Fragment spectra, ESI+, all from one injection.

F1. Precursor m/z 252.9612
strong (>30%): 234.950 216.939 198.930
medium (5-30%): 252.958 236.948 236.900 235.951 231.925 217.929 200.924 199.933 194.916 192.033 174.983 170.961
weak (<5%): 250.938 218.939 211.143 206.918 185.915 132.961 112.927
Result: Reads as inorganic or metal-containing ion. Retention 1.8 min.

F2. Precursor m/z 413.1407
strong (>30%): 281.100 [C10H13N6O4+] 162.041 136.062 [C5H6N5+]
medium (5-30%): 388.891 370.890 368.885 360.843 346.351 342.197 334.863 323.354 307.257 290.894 248.933 247.052 231.919 227.043 163.043 137.062 102.052 94.052 79.895
Result: Tentatively N6-Threonylcarbamoyladenosine, CC(O)C(NC(=O)Nc1ncnc2c1ncn2C1OC(CO)C(O)C1O)C(=O)O (C15H20N6O8, [M+H]+). Class: Purine nucleosides. Retention 2.5 min.
Possible structures for C15H20N6O8 [M+H]+ (probability): 0.60 N6-Threonylcarbamoyladenosine, CC(O)C(NC(=O)Nc1ncnc2c1ncn2C1OC(CO)C(O)C1O)C(=O)O; 0.06 CC(O)C(NC(=O)Nc1ncnc2c1ncn2C1(CO)OCC(O)C1O)C(=O)O; 0.04 CC(O)C(NC(=O)Nc1nc2cncnc2n1C1OC(CO)C(O)C1O)C(=O)O; 0.03 CC(O)C(NC(=O)Nc1ncnc2c1ncn2C1(O)COC(CO)C1O)C(=O)O; 0.27 other

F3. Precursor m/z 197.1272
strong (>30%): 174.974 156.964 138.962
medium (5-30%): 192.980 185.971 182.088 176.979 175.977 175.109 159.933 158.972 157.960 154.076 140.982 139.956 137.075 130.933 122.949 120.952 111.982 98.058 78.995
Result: No confident formula. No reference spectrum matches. Retention 1.9 min.

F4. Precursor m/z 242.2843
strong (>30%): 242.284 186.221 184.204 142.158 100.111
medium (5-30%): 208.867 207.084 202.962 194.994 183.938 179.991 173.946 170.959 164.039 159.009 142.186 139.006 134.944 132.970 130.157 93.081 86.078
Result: Ion formula C16H36N+; adduct and structure open. Some main peaks are unassigned, so the spectrum may be mixed. Retention 4.8 min.

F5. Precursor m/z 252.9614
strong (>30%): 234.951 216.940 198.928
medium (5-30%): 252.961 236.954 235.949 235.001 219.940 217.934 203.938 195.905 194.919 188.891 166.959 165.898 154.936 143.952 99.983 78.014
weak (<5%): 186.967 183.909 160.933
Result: Reads as inorganic or metal-containing ion. Retention 1.0 min.

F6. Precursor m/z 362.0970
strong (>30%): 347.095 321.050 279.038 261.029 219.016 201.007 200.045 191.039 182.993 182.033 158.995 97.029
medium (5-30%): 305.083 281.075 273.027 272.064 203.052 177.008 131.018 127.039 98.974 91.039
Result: Mass differences fit C6H10O5 to 200.045, C6H12O6 to 182.033. Low-mass fragments fit 91.039 C3H7O3+. No confident formula. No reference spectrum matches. Retention 0.6 min.

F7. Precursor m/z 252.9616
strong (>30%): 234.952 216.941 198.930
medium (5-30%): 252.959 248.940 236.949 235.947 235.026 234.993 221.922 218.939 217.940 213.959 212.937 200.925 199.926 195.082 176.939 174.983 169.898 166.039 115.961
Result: Reads as inorganic or metal-containing ion. A better scan would help confirm this. Retention 1.2 min.

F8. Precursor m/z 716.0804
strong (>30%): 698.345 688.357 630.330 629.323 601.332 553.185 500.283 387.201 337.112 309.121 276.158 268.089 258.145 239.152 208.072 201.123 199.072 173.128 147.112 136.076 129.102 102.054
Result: Low-mass fragments fit 102.054 C4H8NO2+. No confident formula. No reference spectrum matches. Retention 3.2 min.

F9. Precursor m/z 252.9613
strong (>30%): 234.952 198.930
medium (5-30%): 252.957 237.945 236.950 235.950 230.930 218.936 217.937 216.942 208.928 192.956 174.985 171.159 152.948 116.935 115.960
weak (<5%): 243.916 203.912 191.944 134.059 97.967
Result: Reads as inorganic or metal-containing ion. A better scan would help confirm this. Retention 1.2 min.

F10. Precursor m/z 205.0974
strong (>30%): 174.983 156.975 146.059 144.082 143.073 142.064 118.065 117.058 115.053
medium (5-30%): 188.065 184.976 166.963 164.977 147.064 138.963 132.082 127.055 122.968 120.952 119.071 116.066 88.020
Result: Likely formula C11H12N2O2 ([M+H]+, ion C11H13N2O2+). Retention 1.2 min.

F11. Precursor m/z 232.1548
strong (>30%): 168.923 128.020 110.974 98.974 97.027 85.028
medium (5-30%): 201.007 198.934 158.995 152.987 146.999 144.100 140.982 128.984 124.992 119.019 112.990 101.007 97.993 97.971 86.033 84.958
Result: Tentative composition C11H22NO4+. A better scan would help confirm this. Some main peaks are unassigned, so the spectrum may be mixed. Retention 0.7 min.

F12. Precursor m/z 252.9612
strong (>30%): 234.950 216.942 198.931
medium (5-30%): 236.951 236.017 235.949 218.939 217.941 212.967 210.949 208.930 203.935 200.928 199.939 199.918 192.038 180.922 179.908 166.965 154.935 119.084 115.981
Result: Reads as inorganic or metal-containing ion. A better scan would help confirm this. Retention 1.9 min.

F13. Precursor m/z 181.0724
strong (>30%): 124.050 [C5H6N3O+]
medium (5-30%): 181.073 [C7H9N4O2+ (precursor)] 160.948 156.974 154.063 153.133 152.952 142.059 141.060 140.949 137.075 134.941 132.963 125.052 113.962 109.989 109.076 [C6H9N2+] 100.955 100.931 97.968 96.054 [C4H6N3+] 91.056
Result: Tentatively Theophylline, Cn1c(=O)c2[nH]cnc2n(C)c1=O (C7H8N4O2, [M+H]+). Retention 1.1 min.
Possible structures for C7H8N4O2 [M+H]+ (probability): 0.56 Theophylline, Cn1c(=O)c2[nH]cnc2n(C)c1=O; 0.11 Cn1c2ncnc-2c(O)n(C)c1=O; 0.33 other

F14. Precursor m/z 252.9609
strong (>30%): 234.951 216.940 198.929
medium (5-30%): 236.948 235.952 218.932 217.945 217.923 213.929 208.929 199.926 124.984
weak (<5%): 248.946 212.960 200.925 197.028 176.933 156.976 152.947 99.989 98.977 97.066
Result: Reads as inorganic or metal-containing ion. Retention 1.7 min.

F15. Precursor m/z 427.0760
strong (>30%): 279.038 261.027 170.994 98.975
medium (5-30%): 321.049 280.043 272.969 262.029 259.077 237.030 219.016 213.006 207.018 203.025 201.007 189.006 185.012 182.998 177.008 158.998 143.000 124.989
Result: No confident formula. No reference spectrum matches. Retention 0.7 min.

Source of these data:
Source: Homo sapiens
Acquired on: maXis
Preparation in this study: Breast milk extracted with different solvents; C18 reversed-phase UHPLC, Bruker maXis Impact, positive mode LC-MS/MS.
Material: breast milk
Method: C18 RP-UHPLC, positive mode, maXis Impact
Title: Breast Milk metabolomics - Solvent Screen
